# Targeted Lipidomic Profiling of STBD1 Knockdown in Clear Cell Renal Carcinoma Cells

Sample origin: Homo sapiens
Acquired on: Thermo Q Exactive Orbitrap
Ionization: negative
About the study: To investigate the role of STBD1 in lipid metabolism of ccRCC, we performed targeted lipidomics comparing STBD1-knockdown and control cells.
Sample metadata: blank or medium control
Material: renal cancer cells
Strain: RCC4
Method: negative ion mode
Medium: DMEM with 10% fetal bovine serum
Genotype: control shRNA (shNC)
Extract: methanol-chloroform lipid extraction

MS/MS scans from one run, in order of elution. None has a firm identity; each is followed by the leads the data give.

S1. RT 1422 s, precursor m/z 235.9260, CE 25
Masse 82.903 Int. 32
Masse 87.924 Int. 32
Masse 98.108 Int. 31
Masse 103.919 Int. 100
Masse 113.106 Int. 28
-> Reads as inorganic or metal-containing ion. Confidence 0.65.

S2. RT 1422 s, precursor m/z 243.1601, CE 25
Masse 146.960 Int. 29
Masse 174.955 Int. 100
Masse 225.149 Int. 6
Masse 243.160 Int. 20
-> Tentative composition C13H23O4-. Much of the strong signal is not assigned to this ion. The spectrum may be mixed.

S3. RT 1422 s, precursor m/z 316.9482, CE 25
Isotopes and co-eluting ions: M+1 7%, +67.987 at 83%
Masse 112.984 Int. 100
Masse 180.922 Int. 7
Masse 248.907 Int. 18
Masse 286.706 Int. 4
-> Reads as inorganic or metal-containing ion. Confidence 0.80.

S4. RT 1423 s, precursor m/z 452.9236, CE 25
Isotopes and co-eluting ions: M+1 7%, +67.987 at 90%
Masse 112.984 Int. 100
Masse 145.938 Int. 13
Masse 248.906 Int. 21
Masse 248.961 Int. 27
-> Reads as inorganic or metal-containing ion. Confidence 0.65.

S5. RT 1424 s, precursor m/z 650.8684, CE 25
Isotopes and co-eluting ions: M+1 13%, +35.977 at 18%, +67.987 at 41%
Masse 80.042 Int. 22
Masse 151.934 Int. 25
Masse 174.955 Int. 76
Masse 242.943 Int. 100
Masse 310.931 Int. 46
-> Reads as inorganic or metal-containing ion. Confidence 0.65.

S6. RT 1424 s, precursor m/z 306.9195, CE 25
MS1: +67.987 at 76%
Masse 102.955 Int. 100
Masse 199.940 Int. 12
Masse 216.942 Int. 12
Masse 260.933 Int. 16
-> Reads as inorganic or metal-containing ion. Confidence 0.65.

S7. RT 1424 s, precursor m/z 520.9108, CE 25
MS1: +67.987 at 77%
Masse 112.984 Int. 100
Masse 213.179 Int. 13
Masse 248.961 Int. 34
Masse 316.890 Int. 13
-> Reads as inorganic or metal-containing ion. Confidence 0.65.

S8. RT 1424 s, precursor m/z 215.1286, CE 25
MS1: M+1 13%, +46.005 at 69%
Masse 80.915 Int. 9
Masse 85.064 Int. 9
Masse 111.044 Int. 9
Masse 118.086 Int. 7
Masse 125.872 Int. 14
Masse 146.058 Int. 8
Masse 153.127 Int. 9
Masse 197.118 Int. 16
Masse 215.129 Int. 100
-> Likely formula C11H20O4 ([M-H]-, ion C11H19O4-).

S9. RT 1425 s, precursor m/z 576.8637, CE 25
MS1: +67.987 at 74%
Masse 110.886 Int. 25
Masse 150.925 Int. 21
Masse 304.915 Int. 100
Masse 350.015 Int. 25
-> Reads as inorganic or metal-containing ion. Confidence 0.65.

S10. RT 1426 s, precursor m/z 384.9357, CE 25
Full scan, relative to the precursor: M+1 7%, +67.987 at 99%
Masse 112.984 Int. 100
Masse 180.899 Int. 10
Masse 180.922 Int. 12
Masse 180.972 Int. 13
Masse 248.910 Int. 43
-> Reads as inorganic or metal-containing ion. Confidence 0.65.

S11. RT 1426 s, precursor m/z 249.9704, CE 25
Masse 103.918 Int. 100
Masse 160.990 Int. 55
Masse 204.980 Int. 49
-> Reads as inorganic or metal-containing ion. A better scan would help confirm this. Confidence 0.78. The spectrum may be mixed.

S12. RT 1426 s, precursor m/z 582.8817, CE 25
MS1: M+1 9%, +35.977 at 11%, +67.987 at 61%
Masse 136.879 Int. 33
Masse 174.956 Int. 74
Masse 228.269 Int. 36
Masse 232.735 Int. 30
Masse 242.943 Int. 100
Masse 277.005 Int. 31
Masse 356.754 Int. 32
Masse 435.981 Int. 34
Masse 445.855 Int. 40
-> Reads as inorganic or metal-containing ion. Confidence 0.65.

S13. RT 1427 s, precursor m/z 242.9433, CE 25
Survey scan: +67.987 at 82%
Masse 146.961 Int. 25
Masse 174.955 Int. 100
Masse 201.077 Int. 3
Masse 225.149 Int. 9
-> Reads as inorganic or metal-containing ion. A better scan would help confirm this. Confidence 0.78.

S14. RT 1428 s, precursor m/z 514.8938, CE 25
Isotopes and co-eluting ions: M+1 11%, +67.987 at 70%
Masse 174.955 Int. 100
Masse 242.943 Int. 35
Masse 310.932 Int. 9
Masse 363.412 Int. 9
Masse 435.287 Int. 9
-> Reads as inorganic or metal-containing ion. Confidence 0.80.

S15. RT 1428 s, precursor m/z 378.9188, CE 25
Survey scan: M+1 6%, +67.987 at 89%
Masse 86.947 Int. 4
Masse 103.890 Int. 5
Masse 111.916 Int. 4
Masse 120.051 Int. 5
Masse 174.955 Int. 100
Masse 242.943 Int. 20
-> Reads as inorganic or metal-containing ion. Confidence 0.65.

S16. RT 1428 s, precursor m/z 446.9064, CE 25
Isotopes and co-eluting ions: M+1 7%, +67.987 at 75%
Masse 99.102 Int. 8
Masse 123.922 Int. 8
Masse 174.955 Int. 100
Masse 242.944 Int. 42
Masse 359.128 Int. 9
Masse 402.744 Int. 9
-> Reads as inorganic or metal-containing ion. A better scan would help confirm this. Confidence 0.78.

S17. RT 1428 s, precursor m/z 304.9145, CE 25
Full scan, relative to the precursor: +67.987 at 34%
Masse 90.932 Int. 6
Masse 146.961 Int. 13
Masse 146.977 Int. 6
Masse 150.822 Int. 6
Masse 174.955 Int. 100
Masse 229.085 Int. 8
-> Reads as inorganic or metal-containing ion. Confidence 0.65.

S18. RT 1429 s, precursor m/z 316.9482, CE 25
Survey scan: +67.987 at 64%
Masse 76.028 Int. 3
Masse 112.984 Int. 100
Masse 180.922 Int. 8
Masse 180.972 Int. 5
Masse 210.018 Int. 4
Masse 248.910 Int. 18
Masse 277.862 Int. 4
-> Reads as inorganic or metal-containing ion. Confidence 0.80.

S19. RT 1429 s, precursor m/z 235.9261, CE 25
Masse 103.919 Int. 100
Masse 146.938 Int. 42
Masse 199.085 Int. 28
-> Reads as inorganic or metal-containing ion. A better scan would help confirm this. Confidence 0.78.

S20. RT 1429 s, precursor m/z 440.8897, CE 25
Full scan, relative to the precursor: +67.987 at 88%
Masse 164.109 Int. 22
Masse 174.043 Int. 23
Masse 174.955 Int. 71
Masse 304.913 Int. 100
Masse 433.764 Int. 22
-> Reads as inorganic or metal-containing ion. Confidence 0.65.

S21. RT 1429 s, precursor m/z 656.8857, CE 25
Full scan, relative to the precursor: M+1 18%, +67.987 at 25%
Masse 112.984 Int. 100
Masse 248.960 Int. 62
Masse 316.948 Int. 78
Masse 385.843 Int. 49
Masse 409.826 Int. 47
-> Reads as inorganic or metal-containing ion. Confidence 0.65.

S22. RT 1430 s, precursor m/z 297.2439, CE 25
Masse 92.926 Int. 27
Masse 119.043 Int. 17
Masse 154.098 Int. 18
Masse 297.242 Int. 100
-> Tentative composition C18H33O3-.

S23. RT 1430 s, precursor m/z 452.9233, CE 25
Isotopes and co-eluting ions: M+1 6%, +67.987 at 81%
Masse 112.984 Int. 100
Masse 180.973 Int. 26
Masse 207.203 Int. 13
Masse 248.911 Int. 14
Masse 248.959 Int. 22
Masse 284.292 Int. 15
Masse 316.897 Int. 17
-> Reads as inorganic or metal-containing ion. Confidence 0.80.

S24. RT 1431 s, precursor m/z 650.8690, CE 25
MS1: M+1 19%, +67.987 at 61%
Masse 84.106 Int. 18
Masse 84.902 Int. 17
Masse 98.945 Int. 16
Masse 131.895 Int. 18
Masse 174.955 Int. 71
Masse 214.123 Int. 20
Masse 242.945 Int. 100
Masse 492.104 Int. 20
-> Reads as inorganic or metal-containing ion. Confidence 0.65.

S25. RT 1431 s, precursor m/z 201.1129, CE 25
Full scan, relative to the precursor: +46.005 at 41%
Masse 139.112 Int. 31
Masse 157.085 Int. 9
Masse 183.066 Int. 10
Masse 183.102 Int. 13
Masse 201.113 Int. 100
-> Tentative composition C10H17O4-. Confidence 0.74.
Peaks:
201.113 C10H17O4- precursor
183.102 C10H15O3- loss of H2O
139.112 C9H15O- loss of CH2O3
